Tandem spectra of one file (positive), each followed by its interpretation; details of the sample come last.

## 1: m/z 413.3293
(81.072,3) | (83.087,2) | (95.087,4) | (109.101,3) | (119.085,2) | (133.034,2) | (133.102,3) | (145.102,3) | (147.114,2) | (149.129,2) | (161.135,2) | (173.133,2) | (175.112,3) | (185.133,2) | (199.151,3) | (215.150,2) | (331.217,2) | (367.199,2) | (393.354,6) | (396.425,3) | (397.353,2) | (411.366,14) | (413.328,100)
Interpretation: By mass alone: 95.087 C7H11+, 83.087 C6H11+, 81.072 C6H9+. No confident formula. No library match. tR 8.0 min.

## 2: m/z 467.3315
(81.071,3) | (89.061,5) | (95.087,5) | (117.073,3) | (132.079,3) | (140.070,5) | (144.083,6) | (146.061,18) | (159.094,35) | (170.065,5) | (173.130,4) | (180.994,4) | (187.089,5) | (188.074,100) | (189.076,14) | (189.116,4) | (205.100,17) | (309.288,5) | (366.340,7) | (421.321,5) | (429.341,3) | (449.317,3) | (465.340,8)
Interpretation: By mass alone: 89.061 C4H9O2+. Formula candidates: C26H47N2O3S+, score 0.26. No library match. tR 7.9 min.

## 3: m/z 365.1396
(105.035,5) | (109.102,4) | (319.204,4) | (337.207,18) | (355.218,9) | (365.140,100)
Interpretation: Best ion formula, uncertain: C20H22NaO5+. A better scan would help confirm this. tR 8.3 min.

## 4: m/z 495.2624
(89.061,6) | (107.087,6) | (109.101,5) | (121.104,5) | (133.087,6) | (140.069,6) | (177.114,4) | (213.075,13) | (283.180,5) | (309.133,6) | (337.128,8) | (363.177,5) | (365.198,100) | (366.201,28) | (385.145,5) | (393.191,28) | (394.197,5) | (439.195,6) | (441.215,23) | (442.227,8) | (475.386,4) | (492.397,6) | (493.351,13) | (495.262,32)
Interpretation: Best ion formula, uncertain: C30H40O4P+. A better scan would help confirm this. Some main peaks are unassigned, so the spectrum may be mixed. tR 8.1 min.

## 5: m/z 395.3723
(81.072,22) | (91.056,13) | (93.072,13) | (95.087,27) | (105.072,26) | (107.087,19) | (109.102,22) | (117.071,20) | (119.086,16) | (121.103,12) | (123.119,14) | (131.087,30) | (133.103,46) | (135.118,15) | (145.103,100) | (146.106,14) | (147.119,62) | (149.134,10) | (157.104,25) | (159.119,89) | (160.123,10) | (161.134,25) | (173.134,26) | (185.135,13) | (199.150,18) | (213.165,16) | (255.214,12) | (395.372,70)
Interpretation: By mass alone: 149.134 C11H17+, 135.118 C10H15+, 119.086 C9H11+, 109.102 C8H13+, 107.087 C8H11+, 93.072 C7H9+. No confident formula. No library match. tR 7.8 min.

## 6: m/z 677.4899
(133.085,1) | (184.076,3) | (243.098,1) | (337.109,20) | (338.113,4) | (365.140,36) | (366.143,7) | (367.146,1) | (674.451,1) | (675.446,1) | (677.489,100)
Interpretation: Best ion formula, uncertain: C34H70NaO11+. This ion alone may not settle the call. tR 7.8 min.

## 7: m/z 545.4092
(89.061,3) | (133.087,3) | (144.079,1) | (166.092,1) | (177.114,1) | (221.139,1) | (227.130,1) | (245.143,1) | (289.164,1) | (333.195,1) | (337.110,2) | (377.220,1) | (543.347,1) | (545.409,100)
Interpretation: Best ion formula, uncertain: C28H58NaO8+. This ion alone may not settle the call. (p = 0.51). tR 7.9 min.
Peaks: m/z 227.130 C12H19O4+; m/z 545.409 C28H58NaO8+ (precursor)

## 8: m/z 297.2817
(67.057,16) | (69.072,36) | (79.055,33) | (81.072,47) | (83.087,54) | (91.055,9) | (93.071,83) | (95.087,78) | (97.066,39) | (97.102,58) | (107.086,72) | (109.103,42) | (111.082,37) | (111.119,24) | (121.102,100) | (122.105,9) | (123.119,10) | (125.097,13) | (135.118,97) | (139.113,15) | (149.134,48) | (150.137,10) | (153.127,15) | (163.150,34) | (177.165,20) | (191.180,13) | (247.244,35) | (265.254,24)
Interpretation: Probably FA 18:1 methyl ester, C19H36O2, as [M+H]+. (p = 0.74). tR 8.2 min.
Peaks: m/z 79.055 C6H7+; m/z 81.072 C6H9+; m/z 83.087 C6H11+; m/z 91.055 C7H7+; m/z 93.071 C7H9+; m/z 95.087 C7H11+; m/z 97.066 C6H9O+; m/z 97.102 C7H13+; m/z 107.086 C8H11+ (loss of C11H26O2); m/z 111.082 C7H11O+ (loss of C12H26O); m/z 111.119 C8H15+ (loss of C11H22O2); m/z 121.102 C9H13+ (loss of C10H24O2); m/z 125.097 C8H13O+ (loss of C11H24O); m/z 135.118 C10H15+ (loss of C9H22O2); m/z 139.113 C9H15O+ (loss of C10H22O); m/z 153.127 C10H17O+ (loss of C9H20O); m/z 247.244 C18H31+ (loss of CH6O2); m/z 265.254 C18H33O+ (loss of CH4O)

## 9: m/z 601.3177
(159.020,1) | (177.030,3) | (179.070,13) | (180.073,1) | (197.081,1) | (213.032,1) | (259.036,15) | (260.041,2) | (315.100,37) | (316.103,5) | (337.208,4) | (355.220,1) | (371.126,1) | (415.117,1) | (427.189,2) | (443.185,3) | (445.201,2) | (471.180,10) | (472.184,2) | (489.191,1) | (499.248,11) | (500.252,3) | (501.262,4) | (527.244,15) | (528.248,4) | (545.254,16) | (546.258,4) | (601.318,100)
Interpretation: Best ion formula, uncertain: C28H51NaO10P+. A better scan would help confirm this. (p = 0.73). tR 8.3 min.
Peaks: m/z 427.189 C19H33NaO7P+ (loss of C9H18O3); m/z 471.180 C20H33NaO9P+ (loss of C8H18O); m/z 527.244 C24H41NaO9P+ (loss of C4H10O); m/z 545.254 C24H43NaO10P+ (loss of C4H8); m/z 601.318 C28H51NaO10P+ (precursor)

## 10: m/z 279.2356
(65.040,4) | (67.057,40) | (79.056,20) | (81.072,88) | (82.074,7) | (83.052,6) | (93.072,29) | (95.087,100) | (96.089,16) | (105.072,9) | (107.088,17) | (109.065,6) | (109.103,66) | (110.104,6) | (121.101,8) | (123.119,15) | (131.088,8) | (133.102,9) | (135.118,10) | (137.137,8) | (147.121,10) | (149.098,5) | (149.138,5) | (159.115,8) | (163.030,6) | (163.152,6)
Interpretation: By mass alone: 135.118 C10H15+, 109.103 C8H13+. No confident formula. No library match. tR 7.7 min.

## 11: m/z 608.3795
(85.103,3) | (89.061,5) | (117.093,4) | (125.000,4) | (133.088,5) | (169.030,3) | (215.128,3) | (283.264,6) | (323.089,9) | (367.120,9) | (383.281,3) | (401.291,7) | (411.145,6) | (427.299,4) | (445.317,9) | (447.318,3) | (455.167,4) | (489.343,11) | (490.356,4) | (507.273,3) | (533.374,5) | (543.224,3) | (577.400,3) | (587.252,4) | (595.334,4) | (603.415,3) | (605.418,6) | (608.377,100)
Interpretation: By mass alone: 117.093 C6H13O2+, 89.061 C4H9O2+, 85.103 C6H13+. Often a marker: 89.061 (polyethylene glycol unit); isomers are possible. No confident formula. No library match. tR 8.4 min.

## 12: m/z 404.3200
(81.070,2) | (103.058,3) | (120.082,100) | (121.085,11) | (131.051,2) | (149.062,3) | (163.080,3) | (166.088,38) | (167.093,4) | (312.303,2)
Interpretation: Likely Phe-C16:0, CCCCCCCCCCCCCCCC(=O)NC(Cc1ccccc1)C(=O)O or a close isomer (C25H41NO3, [M+H]+). Class: Carboxylic acids and derivatives. (p = 0.82). tR 8.4 min.
Peaks: m/z 120.082 C8H10N+; m/z 166.088 C9H12NO2+
Ranked candidates for C25H41NO3 [M+H]+: Phe-C16:0, CCCCCCCCCCCCCCCC(=O)NC(Cc1ccccc1)C(=O)O 0.82; something else 0.18

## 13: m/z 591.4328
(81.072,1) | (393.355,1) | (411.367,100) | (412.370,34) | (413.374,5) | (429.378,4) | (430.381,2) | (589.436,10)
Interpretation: Best ion formula, uncertain: C35H59O7+. A better scan would help confirm this. tR 8.0 min.

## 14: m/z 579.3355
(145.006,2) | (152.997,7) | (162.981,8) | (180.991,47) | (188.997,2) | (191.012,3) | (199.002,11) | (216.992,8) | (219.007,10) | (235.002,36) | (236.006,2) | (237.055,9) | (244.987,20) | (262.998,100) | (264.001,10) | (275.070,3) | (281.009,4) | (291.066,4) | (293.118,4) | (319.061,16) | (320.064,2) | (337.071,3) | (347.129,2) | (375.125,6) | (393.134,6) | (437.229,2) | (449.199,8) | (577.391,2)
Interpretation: Best ion formula, uncertain: C28H52O10P+. A better scan would help confirm this. tR 8.2 min.

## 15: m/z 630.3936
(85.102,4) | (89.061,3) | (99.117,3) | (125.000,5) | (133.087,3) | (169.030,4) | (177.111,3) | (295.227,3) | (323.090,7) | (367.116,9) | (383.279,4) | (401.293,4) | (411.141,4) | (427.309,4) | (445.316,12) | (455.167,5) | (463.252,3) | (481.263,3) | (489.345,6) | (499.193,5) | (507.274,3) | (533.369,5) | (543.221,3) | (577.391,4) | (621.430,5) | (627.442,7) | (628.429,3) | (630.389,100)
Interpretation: Losses from the precursor: C8H13NO5 to 427.309. By mass alone: 99.117 C7H15+, 89.061 C4H9O2+, 85.102 C6H13+. Often a marker: 89.061 (polyethylene glycol unit); isomers are possible. No confident formula. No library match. tR 8.4 min.

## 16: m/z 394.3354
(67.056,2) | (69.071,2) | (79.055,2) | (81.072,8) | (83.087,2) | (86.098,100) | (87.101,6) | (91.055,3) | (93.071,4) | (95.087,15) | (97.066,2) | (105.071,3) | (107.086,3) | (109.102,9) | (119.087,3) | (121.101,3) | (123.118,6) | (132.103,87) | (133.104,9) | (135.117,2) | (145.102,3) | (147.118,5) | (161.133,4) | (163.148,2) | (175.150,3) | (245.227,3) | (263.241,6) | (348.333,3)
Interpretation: Tentatively the lipid FA 18:2 amide of leucine (C24H43NO3, [M+H]+). (p = 0.63). tR 8.1 min.
Peaks: m/z 81.072 C6H9+; m/z 86.098 C5H12N+; m/z 93.071 C7H9+; m/z 95.087 C7H11+; m/z 109.102 C8H13+; m/z 123.118 C9H15+; m/z 132.103 C6H14NO2+; m/z 147.118 C11H15+; m/z 161.133 C12H17+

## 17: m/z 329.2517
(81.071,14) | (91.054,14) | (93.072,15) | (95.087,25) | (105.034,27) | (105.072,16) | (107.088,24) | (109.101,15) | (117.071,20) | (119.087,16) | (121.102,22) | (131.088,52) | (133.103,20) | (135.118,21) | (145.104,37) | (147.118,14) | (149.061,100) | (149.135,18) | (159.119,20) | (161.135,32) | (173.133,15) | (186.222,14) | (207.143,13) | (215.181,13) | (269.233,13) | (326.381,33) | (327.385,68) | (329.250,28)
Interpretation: Best ion formula, uncertain: C22H33O2+. (p = 0.80). tR 8.0 min.
Peaks: m/z 81.071 C6H9+; m/z 91.054 C7H7+; m/z 95.087 C7H11+; m/z 105.034 C7H5O+; m/z 109.101 C8H13+; m/z 117.071 C9H9+; m/z 121.102 C9H13+; m/z 133.103 C10H13+ (loss of C12H20O2); m/z 135.118 C10H15+ (loss of C12H18O2); m/z 147.118 C11H15+ (loss of C11H18O2); m/z 149.061 C9H9O2+ (loss of C13H24); m/z 159.119 C12H15+ (loss of C10H18O2); m/z 173.133 C13H17+ (loss of C9H16O2); m/z 215.181 C16H23+ (loss of C6H10O2); m/z 329.250 C22H33O2+ (precursor)

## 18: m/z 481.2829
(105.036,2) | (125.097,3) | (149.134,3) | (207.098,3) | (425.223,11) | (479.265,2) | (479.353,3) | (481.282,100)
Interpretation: Best ion formula, uncertain: C32H37N2O2+. A better scan would help confirm this. (p = 0.71). tR 8.3 min.
Peaks: m/z 125.097 C8H13O+; m/z 149.134 C11H17+; m/z 425.223 C28H29N2O2+ (loss of C4H8); m/z 481.282 C32H37N2O2+ (precursor)
Ranked candidates for C32H36N2O2 [M+H]+: 4-[4-(4-butoxyanilino)phenyl]-N-(4-butoxyphenyl)aniline, CCCCOc1ccc(Nc2ccc(-c3ccc(Nc4ccc(OCCCC)cc4)cc3)cc2)cc1 0.06; CCCCn1c2cc3c(=O)c4c(C)cc(C)cc4n(CCCC)c3cc2c(=O)c2c(C)cc(C)cc21 0.05; 2,5,9-tributyl-12H-quinolino[2,3-b]acridine-7,14-dione, CCCCc1ccc2[nH]c3cc4c(=O)c5cc(CCCC)ccc5n(CCCC)c4cc3c(=O)c2c1 0.03; something else 0.86

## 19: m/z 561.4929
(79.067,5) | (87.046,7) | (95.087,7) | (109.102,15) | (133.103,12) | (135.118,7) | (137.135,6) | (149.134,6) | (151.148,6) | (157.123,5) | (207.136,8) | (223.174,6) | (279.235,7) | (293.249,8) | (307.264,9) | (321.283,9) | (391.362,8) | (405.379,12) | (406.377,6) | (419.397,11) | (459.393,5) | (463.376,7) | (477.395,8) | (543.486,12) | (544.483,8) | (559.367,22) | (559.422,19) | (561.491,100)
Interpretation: Best ion formula, uncertain: C36H65O4+. A better scan would help confirm this. tR 8.2 min.

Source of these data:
Species: Homo sapiens
Mass spectrometer: maXis
Preparation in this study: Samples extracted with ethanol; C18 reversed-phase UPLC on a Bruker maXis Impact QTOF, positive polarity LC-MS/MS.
Run details: method: C18 RP-UPLC maXis Impact positive mode; material: feces; clinical group: healthy late preterm infant
Accession: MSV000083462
